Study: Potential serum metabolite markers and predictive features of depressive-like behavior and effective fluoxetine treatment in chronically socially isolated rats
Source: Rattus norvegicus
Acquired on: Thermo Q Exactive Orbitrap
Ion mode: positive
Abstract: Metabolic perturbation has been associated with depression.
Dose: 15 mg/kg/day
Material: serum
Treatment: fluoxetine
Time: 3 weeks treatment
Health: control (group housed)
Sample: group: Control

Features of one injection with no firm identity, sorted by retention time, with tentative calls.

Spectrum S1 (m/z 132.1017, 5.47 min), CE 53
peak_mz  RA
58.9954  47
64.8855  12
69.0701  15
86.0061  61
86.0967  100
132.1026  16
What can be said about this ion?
Likely formula C6H13NO2 ([M+H]+, ion C6H14NO2+).

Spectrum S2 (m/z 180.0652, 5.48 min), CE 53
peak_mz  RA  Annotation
56.9427  54
72.9376  44
79.0545  60  C6H7+
89.0390  69  C7H5+
91.9510  24
96.1242  22
106.0656  65  C7H8N+
116.0503  46  C8H6N+
124.1027  20
126.0196  30  C5H4NO3+
134.0604  75  C8H8NO+
162.0554  98  C9H8NO2+
180.0665  100  C9H10NO3+ (precursor)
Which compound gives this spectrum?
Likely formula C9H9NO3 ([M+H]+, ion C9H10NO3+). Confidence 0.85.

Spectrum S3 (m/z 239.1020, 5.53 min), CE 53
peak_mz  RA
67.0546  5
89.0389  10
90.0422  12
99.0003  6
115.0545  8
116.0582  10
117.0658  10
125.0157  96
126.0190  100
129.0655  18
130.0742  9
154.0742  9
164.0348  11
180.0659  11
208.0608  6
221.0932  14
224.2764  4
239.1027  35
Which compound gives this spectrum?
Ion formula C13H17ClNO+; adduct and structure open. The selected precursor is its M+1 isotope peak.

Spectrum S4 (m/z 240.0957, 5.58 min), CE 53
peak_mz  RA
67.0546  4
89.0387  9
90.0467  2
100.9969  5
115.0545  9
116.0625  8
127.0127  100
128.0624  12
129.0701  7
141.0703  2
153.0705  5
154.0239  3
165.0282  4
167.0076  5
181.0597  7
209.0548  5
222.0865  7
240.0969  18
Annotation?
Ion formula C13H17ClNO+; adduct and structure open. The selected precursor is its M+2 isotope peak.

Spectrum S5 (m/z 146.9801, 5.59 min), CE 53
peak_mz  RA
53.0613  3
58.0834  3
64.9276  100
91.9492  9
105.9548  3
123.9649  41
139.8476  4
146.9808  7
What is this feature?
Reads as inorganic or metal-containing ion. Confidence 0.80.

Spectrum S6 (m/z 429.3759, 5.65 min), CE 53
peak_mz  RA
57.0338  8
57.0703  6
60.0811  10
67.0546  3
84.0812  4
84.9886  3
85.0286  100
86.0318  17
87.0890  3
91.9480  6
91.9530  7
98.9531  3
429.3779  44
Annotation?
Not annotated.

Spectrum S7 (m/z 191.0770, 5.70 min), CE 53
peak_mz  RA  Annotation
61.0401  100
88.0396  91  C3H6NO2+
91.9522  50
128.9766  45
Best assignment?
Ion formula probably C5H11N4O4+. Likely class: Carboxylic acids and derivatives. Confidence 0.89.
Candidates for C5H10N4O4 [M+H]+, with the chance of each: methyl 2,2-bis(carbamoylamino)acetate, COC(=O)C(NC(N)=O)NC(N)=O (in silico): 0.06; [5-hydroxy-1-(hydroxymethyl)-2-oxoimidazolidin-4-yl]urea, NC(=O)NC1NC(=O)N(CO)C1O: 0.04; something else: 0.90

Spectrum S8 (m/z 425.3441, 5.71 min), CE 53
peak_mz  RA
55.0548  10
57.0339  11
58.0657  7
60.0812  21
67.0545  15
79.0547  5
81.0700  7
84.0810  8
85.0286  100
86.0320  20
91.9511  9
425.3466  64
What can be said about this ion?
Ion formula C25H46NO4+; adduct and structure open. Likely class: Fatty Acyls. The selected precursor is its M+1 isotope peak. Confidence 0.98.
